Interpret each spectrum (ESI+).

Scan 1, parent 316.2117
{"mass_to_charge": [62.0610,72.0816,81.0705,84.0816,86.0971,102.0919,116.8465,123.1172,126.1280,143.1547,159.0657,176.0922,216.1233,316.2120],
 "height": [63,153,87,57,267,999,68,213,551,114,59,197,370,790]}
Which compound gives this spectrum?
[M+H]+ of C16H29NO5; best candidate, uncertain: COC(=O)CCC(=O)OCCN1C(C)(C)CC(O)CC1(C)C.
Peak assignments: 62.0610 C2H8NO+; 72.0816 C4H10N+; 81.0705 C6H9+; 84.0816 C5H10N+; 86.0971 C5H12N+; 102.0919 C5H12NO+; 123.1172 C9H15+; 126.1280 C8H16N+; 159.0657 C7H11O4+; 176.0922 C7H14NO4+; 216.1233 C10H18NO4+; 316.2120 C16H30NO5+ precursor
Ranked candidates for C16H29NO5 [M+H]+: COC(=O)CCC(=O)OCCN1C(C)(C)CC(O)CC1(C)C: 0.59; C=C(CC(=O)OC)OOCCN1C(C)(C)CC(O)CC1(C)C: 0.12; none of these: 0.29

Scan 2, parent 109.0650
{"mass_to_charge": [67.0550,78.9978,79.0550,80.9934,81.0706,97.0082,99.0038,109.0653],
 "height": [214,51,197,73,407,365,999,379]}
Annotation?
Composition C7H9O+; not identified further.

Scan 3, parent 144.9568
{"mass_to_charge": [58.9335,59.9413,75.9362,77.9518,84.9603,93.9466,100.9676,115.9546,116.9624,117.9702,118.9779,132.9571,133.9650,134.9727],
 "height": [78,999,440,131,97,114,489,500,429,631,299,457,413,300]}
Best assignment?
Likely inorganic or metal-containing ion.

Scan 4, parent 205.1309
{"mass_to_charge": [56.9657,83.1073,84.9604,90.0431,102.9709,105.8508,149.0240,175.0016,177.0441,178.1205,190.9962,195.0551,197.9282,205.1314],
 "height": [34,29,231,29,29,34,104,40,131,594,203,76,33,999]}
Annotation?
Best ion formula, uncertain: C10H18N2NaO+.

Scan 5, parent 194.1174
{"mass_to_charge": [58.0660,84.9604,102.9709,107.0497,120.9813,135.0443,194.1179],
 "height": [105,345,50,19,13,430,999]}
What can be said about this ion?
[M]+ of C11H16NO2; best candidate, uncertain: (4-carboxyphenyl)methyl-trimethylazanium, C[N+](C)(C)Cc1ccc(C(=O)O)cc1.
Peak assignments: 58.0660 C3H8N+; 107.0497 C7H7O+ (C4H9NO lost); 135.0443 C8H7O2+ (C3H9N lost); 194.1179 C11H16NO2+ precursor
Ranked candidates for C11H16NO2 [M]+: (4-carboxyphenyl)methyl-trimethylazanium, C[N+](C)(C)Cc1ccc(C(=O)O)cc1: 0.53; (3-carboxyphenyl)methyl-trimethylazanium, C[N+](C)(C)Cc1cccc(C(=O)O)c1: 0.05; none of these: 0.42

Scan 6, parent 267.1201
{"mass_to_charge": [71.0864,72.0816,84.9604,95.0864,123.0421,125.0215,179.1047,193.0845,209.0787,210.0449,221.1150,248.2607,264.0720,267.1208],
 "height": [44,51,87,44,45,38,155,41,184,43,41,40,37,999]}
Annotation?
Best ion formula, uncertain: C12H20NaO5+. The call may need more than this one scan.
Peak assignments: 71.0864 C5H11+; 95.0864 C7H11+; 123.0421 C5H8NaO2+; 125.0215 C4H6NaO3+; 179.1047 C9H16NaO2+ (C3H4O3 lost); 193.0845 C9H14NaO3+ (C3H6O2 lost); 209.0787 C9H14NaO4+ (C3H6O lost); 221.1150 C11H18NaO3+ (CH2O2 lost); 267.1208 C12H20NaO5+ precursor

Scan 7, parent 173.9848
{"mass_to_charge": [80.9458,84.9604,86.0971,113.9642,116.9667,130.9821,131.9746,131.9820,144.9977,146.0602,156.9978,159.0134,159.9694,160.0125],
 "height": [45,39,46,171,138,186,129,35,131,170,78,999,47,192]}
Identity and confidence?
Likely inorganic or metal-containing ion.

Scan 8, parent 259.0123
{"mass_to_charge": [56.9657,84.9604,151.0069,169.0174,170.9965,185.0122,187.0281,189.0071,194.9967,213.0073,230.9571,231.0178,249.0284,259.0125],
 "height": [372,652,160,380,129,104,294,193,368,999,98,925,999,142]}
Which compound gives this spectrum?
Precursor loses CO to 231.0178, CH2O2 to 213.0073, CH2O2 + H2O to 194.9967, C2H2O3 to 185.0122.

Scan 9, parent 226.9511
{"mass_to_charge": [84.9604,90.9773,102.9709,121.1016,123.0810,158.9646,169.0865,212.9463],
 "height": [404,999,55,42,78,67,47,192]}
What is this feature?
Likely inorganic or metal-containing ion.

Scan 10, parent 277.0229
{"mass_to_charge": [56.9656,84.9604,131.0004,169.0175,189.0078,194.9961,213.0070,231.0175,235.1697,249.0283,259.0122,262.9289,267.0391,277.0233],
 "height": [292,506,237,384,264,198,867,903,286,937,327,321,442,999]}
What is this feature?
Precursor loses CO to 249.0283, CH2O2 to 231.0175, CH2O2 + H2O to 213.0070. Tentative formulas, best first: C6H13O10S+ (score 0.10, explains 47%).

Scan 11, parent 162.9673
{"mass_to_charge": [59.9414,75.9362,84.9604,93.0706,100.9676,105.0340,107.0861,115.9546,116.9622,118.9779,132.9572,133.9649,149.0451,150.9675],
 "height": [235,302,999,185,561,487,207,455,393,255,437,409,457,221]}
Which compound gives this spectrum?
Likely inorganic or metal-containing ion.

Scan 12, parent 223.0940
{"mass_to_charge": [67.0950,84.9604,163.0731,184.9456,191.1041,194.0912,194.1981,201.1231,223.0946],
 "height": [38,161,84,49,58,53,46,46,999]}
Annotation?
Best ion formula, uncertain: C10H16NaO4+. A better scan would help confirm this.

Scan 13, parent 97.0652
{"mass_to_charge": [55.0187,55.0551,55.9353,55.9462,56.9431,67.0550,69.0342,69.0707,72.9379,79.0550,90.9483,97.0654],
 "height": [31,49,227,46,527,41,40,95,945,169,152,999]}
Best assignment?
Precursor loses H2O to 79.0550, CO to 69.0707. Small ions: 79.0550 C6H7+.

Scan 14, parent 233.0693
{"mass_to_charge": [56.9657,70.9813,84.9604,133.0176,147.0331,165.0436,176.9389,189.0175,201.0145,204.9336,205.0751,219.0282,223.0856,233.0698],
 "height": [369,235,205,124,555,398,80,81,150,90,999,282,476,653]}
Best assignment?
Probably not a sample metabolite as such: calcium adduct ion, CaC8H17O5+.

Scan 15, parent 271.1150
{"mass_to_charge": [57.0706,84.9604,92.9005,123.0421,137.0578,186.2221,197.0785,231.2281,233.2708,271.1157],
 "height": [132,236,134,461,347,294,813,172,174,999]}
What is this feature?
Best ion formula, uncertain: C11H20NaO6+. The call may need more than this one scan.
Peak assignments: 57.0706 C4H9+; 123.0421 C5H8NaO2+; 137.0578 C6H10NaO2+; 197.0785 C8H14NaO4+ (C3H6O2 lost); 271.1157 C11H20NaO6+ precursor

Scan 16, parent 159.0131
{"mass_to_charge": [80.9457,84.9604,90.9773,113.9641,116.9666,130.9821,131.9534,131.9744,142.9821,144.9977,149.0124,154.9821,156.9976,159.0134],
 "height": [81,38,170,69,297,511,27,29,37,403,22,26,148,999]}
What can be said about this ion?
Likely inorganic or metal-containing ion.

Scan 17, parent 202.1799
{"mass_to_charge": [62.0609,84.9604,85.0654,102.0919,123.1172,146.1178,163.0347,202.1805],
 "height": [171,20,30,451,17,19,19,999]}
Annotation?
Likely 4-Hydroxy-1-(2-hydroxyethyl)-2,2,6,6-tetramethylpiperidine, CC1(C)CC(O)CC(C)(C)N1CCO (C11H23NO2, [M+H]+). Likely class: Piperidines.
Peak assignments: 62.0609 C2H8NO+; 85.0654 C5H9O+; 102.0919 C5H12NO+; 146.1178 C7H16NO2+ (C4H8 lost); 202.1805 C11H24NO2+ precursor
Ranked candidates for C11H23NO2 [M+H]+: 4-Hydroxy-1-(2-hydroxyethyl)-2,2,6,6-tetramethylpiperidine, CC1(C)CC(O)CC(C)(C)N1CCO: 0.78; 1-(2-hydroxyethyl)-2,2,5,6-tetramethylpiperidin-4-ol, CC1C(O)CC(C)(C)N(CCO)C1C: 0.04; 1-(2-hydroxyethyl)-2,2,5,5-tetramethylpiperidin-4-ol, CC1(C)CN(CCO)C(C)(C)CC1O: 0.04; none of these: 0.14

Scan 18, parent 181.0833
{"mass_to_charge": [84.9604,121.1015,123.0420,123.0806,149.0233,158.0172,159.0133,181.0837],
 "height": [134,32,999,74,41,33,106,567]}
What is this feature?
Best ion formula, uncertain: C8H14NaO3+.
Peak assignments: 123.0420 C5H8NaO2+ (C3H6O lost); 123.0806 C8H11O+ (H3NaO2 lost); 181.0837 C8H14NaO3+ precursor
Ranked candidates for C8H14O3 [M+Na]+: 1-hydroxypropyl 2-methylbut-2-enoate, CC=C(C)C(=O)OC(O)CC: 0.27; 4-hydroxy-4-methylheptane-2,6-dione, CC(=O)CC(C)(O)CC(C)=O: 0.09; 1-hydroxypropyl 3-methylbut-2-enoate, CCC(O)OC(=O)C=C(C)C: 0.07; 6-hydroxy-6-methylheptane-2,4-dione, CC(=O)CC(=O)CC(C)(C)O: 0.06; none of these: 0.51

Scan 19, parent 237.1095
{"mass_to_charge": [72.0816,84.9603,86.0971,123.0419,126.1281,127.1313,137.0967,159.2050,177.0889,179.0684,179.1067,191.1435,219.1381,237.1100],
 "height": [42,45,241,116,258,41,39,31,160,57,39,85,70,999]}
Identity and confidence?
Precursor loses C2H4O2 to 177.0889. Small ions: 137.0967 C9H13O+.

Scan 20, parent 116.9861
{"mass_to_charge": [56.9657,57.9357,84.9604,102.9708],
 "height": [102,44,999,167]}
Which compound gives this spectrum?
Likely inorganic or metal-containing ion.

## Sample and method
Instrument: Q Exactive
Preparation in this study: Commercial chemical standards in 96-well plate, positive-mode ESI, Q Exactive Orbitrap LC-MS/MS.
Material: SHIKIMATE
Method: positive ESI, Q Exactive Orbitrap
Run type: standard
Project: MSMS-Chooser - GNPS00005
Keywords: MSMS-Chooser, Chemical Standards, GNPS
